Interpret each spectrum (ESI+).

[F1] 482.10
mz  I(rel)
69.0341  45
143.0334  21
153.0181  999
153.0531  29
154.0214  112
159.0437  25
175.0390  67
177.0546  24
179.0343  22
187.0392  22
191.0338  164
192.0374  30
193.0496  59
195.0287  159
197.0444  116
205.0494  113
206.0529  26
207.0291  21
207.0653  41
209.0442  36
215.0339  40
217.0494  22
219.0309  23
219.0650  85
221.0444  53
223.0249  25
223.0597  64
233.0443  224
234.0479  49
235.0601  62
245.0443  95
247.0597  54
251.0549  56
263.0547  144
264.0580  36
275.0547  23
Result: Tentative composition C21H21O13+. What was isolated is the M+1 isotope of that ion. Retention time: 105 s.

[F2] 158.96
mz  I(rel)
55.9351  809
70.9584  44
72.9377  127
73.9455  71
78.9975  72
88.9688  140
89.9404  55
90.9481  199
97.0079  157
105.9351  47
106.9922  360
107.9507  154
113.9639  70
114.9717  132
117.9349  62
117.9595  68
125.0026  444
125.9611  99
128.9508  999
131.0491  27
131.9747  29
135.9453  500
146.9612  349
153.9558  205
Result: Likely inorganic or metal-containing ion. Retention time: 105 s.

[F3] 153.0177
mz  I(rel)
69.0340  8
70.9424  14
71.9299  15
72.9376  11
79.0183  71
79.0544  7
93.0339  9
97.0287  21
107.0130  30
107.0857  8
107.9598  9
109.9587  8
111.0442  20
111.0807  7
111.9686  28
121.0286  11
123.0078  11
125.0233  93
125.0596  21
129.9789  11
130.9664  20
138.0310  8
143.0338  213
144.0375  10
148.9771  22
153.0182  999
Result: Small ions: 125.0233 C6H5O3+, 97.0287 C5H5O2+, 79.0183 C5H3O+. Retention time: 106 s.

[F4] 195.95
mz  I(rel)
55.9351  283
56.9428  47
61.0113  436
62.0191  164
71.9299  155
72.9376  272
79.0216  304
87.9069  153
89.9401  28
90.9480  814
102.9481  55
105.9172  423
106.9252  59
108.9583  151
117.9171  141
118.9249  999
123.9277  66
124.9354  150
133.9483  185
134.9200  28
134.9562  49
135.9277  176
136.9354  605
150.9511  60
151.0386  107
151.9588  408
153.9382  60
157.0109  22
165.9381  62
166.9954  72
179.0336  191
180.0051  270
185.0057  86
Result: Likely inorganic or metal-containing ion. Retention time: 106 s.

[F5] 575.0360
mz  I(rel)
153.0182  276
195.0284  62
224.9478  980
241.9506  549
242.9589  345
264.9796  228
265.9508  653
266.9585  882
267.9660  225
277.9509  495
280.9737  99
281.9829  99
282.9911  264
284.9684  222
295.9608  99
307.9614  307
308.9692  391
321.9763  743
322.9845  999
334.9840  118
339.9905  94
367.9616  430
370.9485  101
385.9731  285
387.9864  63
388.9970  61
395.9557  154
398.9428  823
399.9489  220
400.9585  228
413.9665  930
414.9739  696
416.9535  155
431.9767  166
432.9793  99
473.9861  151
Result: Likely inorganic or metal-containing ion. Retention time: 107 s.

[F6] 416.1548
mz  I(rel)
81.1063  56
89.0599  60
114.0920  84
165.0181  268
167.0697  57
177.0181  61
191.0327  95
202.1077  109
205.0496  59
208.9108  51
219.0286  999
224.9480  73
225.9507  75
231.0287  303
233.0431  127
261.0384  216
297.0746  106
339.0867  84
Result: Small ions: 114.0920 C6H12NO+, 89.0599 C4H9O2+. Retention time: 107 s.

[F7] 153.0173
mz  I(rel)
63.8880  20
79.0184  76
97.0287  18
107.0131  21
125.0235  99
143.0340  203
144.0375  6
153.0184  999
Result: Small ions: 125.0235 C6H5O3+, 97.0287 C5H5O2+, 79.0184 C5H3O+. Retention time: 109 s.

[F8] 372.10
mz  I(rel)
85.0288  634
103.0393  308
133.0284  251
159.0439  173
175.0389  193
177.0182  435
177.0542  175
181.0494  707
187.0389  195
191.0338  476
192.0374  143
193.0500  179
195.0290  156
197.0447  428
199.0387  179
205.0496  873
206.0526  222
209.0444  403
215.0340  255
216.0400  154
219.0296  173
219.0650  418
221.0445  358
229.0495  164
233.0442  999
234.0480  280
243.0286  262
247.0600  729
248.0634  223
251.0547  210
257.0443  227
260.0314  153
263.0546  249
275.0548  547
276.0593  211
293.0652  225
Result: Ion C16H19O10+, likely [M+H]+ of C16H18O10; structure open. What was isolated is the M+1 isotope of that ion. Retention time: 112 s.

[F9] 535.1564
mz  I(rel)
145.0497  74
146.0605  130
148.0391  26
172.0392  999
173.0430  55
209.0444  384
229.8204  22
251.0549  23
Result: Small ions: 145.0497 C6H9O4+. Retention time: 113 s.

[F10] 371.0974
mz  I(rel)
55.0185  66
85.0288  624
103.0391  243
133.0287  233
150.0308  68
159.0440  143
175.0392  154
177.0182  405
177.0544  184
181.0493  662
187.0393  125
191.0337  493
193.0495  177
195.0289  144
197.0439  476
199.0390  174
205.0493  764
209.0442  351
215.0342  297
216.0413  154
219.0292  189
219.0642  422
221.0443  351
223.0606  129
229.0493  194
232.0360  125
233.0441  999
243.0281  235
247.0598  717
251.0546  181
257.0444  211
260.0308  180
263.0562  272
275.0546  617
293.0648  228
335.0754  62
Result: Small ions: 103.0391 C4H7O3+, 85.0288 C4H5O2+. Retention time: 114 s.

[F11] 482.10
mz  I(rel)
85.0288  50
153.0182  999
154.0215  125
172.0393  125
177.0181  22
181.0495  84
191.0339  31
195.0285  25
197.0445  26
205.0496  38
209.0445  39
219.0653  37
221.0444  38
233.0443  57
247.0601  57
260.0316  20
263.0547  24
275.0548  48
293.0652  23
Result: Reads as calcium adduct ion (CaC16H28NO11S+). Retention time: 115 s.

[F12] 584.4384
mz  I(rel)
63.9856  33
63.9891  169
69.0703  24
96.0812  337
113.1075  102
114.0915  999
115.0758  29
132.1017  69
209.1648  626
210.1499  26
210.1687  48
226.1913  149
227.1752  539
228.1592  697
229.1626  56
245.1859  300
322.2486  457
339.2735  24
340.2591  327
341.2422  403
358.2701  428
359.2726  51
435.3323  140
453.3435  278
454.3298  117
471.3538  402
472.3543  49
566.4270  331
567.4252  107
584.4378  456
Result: Small ions: 132.1017 C6H14NO2+, 114.0915 C6H12NO+, 113.1075 C6H13N2+, 96.0812 C6H10N+. Retention time: 115 s.

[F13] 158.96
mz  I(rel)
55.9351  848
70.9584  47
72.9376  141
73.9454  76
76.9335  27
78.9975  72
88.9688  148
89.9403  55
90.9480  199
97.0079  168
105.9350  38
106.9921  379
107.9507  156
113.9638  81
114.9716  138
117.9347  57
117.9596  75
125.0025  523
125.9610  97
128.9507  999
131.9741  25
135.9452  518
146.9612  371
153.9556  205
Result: Likely inorganic or metal-containing ion. Retention time: 119 s.

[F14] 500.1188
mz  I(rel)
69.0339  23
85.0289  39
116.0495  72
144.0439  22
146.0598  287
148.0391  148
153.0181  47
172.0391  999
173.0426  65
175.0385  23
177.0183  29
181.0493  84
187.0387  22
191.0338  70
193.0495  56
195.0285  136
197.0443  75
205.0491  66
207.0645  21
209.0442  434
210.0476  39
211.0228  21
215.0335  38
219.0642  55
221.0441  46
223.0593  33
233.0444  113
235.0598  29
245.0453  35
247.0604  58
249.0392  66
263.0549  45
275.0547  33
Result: Small ions: 148.0391 C8H6NO2+, 146.0598 C9H8NO+, 116.0495 C8H6N+. Retention time: 119 s.

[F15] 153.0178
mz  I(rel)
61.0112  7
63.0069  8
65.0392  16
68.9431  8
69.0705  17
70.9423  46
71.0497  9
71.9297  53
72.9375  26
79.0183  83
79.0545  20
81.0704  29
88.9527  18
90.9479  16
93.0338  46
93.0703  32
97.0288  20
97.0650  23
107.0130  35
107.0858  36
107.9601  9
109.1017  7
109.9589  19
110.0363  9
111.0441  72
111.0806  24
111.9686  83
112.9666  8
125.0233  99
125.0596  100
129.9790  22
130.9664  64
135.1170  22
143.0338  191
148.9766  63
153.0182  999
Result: Small ions: 125.0233 C6H5O3+, 97.0288 C5H5O2+, 93.0338 C6H5O+, 79.0183 C5H3O+, 65.0392 C5H5+. Retention time: 120 s.

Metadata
Organism or sample type: Euphorbiaceae
Mass spectrometer: Q-Exactive Plus
Preparation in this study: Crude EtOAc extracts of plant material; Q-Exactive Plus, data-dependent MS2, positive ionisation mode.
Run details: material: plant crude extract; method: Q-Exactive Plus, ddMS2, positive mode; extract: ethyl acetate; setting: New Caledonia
Data set: New Caledonian Euphorbiaceae part1
Keywords: euphorbiaceae, new-caledonia
MassIVE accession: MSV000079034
